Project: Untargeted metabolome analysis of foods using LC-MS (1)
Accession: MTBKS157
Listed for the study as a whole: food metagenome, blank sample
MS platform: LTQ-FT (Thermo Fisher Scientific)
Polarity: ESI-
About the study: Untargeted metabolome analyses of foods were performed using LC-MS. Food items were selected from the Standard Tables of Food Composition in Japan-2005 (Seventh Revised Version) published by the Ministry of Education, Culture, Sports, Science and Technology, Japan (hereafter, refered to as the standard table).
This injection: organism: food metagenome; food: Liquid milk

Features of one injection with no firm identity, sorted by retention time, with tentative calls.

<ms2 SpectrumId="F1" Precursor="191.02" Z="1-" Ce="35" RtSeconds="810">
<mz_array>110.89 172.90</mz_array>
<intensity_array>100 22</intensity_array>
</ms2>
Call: Reads as inorganic or metal-containing ion.

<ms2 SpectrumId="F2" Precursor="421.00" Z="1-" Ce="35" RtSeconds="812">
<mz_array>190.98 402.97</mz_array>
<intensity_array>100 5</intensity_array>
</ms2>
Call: Reads as inorganic or metal-containing ion. This scan alone may not settle the call.

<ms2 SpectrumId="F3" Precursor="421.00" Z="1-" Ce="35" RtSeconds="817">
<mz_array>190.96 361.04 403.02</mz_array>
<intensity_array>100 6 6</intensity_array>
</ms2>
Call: Reads as inorganic or metal-containing ion. This scan alone may not settle the call.

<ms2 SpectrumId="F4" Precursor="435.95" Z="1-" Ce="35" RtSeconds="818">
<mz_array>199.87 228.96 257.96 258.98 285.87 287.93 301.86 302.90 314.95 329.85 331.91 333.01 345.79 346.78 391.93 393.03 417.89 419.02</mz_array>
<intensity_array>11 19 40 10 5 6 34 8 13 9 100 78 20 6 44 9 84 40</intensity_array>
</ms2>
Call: Reads as inorganic or metal-containing ion.

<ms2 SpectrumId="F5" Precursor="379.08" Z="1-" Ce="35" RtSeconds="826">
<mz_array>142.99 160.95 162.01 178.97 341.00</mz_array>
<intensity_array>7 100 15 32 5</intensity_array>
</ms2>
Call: Reads as inorganic or metal-containing ion.

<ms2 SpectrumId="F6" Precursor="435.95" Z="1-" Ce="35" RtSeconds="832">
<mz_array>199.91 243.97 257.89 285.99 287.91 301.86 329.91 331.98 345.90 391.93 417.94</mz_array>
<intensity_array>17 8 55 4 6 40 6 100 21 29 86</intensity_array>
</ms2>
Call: Reads as inorganic or metal-containing ion.

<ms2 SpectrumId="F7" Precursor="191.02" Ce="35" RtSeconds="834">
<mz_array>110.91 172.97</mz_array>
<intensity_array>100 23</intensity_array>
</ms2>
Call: Reads as inorganic or metal-containing ion. This scan alone may not settle the call.

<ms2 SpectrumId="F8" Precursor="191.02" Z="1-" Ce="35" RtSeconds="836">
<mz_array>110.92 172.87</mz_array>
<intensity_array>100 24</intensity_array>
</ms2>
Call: Reads as inorganic or metal-containing ion.

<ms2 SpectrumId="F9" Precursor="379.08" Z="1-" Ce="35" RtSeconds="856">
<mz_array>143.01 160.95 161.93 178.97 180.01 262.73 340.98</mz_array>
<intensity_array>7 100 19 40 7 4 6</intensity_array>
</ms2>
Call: Reads as inorganic or metal-containing ion.

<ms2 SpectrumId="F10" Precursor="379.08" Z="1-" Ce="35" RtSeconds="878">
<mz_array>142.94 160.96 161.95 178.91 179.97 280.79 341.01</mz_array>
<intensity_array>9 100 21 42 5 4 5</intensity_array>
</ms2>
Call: Reads as inorganic or metal-containing ion.

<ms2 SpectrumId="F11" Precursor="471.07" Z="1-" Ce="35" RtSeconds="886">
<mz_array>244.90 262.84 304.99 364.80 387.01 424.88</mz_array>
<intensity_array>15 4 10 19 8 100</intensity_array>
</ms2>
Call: Reads as inorganic or metal-containing ion.

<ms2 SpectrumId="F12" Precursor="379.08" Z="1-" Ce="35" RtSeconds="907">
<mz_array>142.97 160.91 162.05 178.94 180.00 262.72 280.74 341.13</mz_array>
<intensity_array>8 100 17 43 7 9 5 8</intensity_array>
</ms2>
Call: Reads as inorganic or metal-containing ion.

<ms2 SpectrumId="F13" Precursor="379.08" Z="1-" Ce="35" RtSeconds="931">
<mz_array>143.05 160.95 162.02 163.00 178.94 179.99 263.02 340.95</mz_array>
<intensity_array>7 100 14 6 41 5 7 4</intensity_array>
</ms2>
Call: Reads as inorganic or metal-containing ion.

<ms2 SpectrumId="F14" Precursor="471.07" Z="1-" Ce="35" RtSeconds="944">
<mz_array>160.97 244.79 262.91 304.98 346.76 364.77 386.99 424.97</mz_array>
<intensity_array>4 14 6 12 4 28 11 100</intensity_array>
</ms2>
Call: Reads as inorganic or metal-containing ion.

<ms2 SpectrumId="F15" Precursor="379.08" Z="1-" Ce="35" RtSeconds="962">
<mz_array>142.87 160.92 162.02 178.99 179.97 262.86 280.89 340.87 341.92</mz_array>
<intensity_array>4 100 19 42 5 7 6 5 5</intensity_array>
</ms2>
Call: Reads as inorganic or metal-containing ion.
